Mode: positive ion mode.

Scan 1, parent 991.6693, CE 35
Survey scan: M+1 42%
478.4393 (411) | 479.5076 (52) | 496.4190 (999) | 497.4804 (217) | 510.4750 (57) | 599.4033 (91) <C28H60N2O9P+>
Assignment: Tentatively the lipid LPC 16:0 (C24H50NO7P, [2M+H]+). This ion alone may not settle the call. RT = 5354 s

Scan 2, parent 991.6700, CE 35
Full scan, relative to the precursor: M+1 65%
478.4142 (415) | 479.5110 (53) | 496.4112 (999) <C26H59NO5P+> | 497.4917 (178) <C32H65O3+> | 510.4730 (82) | 599.4635 (97)
Assignment: Best ion formula, uncertain: C48H101N2O14P2+. This ion alone may not settle the call. RT = 5356 s

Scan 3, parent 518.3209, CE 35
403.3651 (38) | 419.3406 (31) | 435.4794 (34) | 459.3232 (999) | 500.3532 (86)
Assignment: Best ion formula, uncertain: C24H50NNaO7P+. This ion alone may not settle the call. The spectrum may be mixed. RT = 5357 s

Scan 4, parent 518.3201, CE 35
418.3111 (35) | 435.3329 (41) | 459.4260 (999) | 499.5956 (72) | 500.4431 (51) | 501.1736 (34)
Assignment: Best ion formula, uncertain: C24H50NNaO7P+. This ion alone may not settle the call. Some main peaks are unassigned, so the spectrum may be mixed. The spectrum may be mixed. RT = 5359 s

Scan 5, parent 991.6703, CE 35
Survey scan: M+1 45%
478.4312 (320) | 479.5408 (498) | 480.5478 (37) | 496.4406 (974) | 497.4158 (999) | 498.4578 (140) | 510.4855 (77) | 511.4569 (87) | 599.3853 (52) <C29H61O8P2+> | 600.3851 (103) <C28H59NO10P+> | 949.8840 (30)
Assignment: Best ion formula, uncertain: C48H101N2O14P2+. This ion alone may not settle the call. RT = 5359 s

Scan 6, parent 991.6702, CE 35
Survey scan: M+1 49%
478.3849 (264) | 479.5279 (387) <C32H67N2+> | 496.4402 (926) | 497.4385 (999) | 498.4521 (131) <C30H60NO4+> | 510.4713 (62) | 511.5296 (70) | 599.4261 (46) <C30H64O9P+> | 600.3634 (104) | 975.6179 (32)
Assignment: Best ion formula, uncertain: C48H101N2O14P2+. This ion alone may not settle the call. RT = 5361 s

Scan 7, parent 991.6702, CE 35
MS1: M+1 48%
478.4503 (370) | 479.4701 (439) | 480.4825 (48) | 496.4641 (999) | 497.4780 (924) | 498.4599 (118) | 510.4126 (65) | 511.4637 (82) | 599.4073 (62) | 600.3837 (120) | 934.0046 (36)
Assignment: Tentatively the lipid LPC 16:0 (C24H50NO7P, [2M+H]+). This ion alone may not settle the call. RT = 5362 s

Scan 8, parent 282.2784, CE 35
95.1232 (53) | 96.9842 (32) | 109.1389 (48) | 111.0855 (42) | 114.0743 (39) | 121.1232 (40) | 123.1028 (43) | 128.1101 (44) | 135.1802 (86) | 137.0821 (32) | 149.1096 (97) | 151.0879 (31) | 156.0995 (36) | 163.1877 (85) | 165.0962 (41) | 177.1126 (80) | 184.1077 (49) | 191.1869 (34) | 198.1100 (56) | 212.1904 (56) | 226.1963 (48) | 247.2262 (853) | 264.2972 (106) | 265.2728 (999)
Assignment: Best ion formula, uncertain: C18H36NO+. Some main peaks are unassigned, so the spectrum may be mixed. RT = 5367 s

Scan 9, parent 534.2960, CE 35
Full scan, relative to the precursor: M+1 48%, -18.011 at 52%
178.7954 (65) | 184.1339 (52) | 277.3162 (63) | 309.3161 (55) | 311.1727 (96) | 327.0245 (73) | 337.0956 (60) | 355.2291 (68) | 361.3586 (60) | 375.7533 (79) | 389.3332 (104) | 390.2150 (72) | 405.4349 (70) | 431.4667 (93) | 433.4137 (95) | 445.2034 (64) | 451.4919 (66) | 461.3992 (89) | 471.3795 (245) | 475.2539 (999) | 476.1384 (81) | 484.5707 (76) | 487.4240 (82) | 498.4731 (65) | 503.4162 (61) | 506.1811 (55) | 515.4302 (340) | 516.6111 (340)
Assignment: Best ion formula, uncertain: C24H50KNO7P+. This ion alone may not settle the call. RT = 5369 s

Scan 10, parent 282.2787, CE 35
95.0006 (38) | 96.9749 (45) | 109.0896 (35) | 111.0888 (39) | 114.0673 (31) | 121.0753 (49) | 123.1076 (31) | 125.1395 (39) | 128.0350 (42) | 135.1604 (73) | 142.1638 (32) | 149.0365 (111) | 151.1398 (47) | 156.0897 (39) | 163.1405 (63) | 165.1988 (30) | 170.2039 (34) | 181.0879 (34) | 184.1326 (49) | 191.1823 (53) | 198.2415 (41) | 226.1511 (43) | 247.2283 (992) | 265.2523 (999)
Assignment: Composition C18H36NO+; not identified further. RT = 5371 s

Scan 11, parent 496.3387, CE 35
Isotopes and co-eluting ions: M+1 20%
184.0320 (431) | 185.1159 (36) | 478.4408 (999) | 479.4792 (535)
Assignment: Best ion formula, uncertain: C24H51NO7P+. A better scan would help confirm this. Some main peaks are unassigned, so the spectrum may be mixed. RT = 5372 s

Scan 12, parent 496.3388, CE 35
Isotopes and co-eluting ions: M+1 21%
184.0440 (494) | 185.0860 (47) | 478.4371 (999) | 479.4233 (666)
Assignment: Best ion formula, uncertain: C24H51NO7P+. A better scan would help confirm this. Some main peaks are unassigned, so the spectrum may be mixed. RT = 5374 s

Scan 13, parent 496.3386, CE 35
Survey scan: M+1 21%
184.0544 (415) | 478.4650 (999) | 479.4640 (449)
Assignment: Best ion formula, uncertain: C24H51NO7P+. A better scan would help confirm this. Some main peaks are unassigned, so the spectrum may be mixed. RT = 5376 s

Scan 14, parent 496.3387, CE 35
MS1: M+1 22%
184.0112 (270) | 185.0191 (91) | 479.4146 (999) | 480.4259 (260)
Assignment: Best ion formula, uncertain: C24H51NO7P+. A better scan would help confirm this. Some main peaks are unassigned, so the spectrum may be mixed. RT = 5384 s

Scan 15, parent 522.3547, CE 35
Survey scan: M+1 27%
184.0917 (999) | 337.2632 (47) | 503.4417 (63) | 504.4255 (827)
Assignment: Best ion formula, uncertain: C26H53NO7P+. A better scan would help confirm this. Some main peaks are unassigned, so the spectrum may be mixed. RT = 5385 s

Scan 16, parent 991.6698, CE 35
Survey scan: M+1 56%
478.4608 (372) <C31H60NO2+> | 496.3774 (999) | 510.5233 (80) <C33H68NO2+> | 599.3457 (83)
Assignment: Tentatively the lipid LPC 16:0 (C24H50NO7P, [2M+H]+). This ion alone may not settle the call. RT = 5386 s

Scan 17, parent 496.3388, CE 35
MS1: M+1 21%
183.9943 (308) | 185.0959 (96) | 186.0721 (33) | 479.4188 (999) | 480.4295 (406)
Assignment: Best ion formula, uncertain: C24H51NO7P+. A better scan would help confirm this. Some main peaks are unassigned, so the spectrum may be mixed. RT = 5386 s

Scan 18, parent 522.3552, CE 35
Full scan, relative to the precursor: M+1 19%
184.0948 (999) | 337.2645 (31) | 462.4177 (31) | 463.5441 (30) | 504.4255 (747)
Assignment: Best ion formula, uncertain: C26H53NO7P+. A better scan would help confirm this. RT = 5387 s

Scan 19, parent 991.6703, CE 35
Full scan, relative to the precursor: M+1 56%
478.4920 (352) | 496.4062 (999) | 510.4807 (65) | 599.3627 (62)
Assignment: Tentatively the lipid LPC 16:0 (C24H50NO7P, [2M+H]+). This ion alone may not settle the call. RT = 5388 s

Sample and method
Listed for the study as a whole: Petroselinum crispum, blank sample
Acquired on: LTQ-FT (Thermo Fisher Scientific)
This injection: organism: Petroselinum crispum; cultivar: Paramount; tissue: root; treatment: cultivation shelf grown
Dataset: LC-MS analysis of parsley
